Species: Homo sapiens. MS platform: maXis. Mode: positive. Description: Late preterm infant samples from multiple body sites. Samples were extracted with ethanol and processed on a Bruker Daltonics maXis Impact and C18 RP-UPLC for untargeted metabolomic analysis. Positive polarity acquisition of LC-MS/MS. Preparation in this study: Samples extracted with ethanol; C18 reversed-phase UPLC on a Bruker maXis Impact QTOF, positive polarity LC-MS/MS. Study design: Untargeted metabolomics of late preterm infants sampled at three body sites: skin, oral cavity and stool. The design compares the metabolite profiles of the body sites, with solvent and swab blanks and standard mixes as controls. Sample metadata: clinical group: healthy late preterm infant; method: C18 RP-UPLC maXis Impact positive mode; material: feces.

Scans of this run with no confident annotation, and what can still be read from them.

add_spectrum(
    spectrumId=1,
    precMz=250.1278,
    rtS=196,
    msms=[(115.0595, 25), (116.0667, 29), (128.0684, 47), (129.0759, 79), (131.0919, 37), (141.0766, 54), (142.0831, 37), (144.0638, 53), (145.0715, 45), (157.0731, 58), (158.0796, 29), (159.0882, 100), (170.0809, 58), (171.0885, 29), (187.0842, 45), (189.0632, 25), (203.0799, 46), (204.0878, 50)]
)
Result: Neutral losses: C2H6O to 204.0878. No formula scored well. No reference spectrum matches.

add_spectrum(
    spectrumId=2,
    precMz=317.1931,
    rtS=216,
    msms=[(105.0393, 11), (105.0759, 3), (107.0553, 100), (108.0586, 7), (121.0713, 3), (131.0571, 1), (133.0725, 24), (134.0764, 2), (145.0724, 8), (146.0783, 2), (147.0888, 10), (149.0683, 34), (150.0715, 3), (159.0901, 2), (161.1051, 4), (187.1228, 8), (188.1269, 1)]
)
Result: No formula scored well. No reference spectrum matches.

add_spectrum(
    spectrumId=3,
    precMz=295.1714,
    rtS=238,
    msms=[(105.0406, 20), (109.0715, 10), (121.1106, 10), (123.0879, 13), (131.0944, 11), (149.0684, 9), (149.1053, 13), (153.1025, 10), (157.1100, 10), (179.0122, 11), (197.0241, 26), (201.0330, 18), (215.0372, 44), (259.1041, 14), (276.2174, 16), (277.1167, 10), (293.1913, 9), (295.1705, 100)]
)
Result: No formula scored well. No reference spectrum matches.
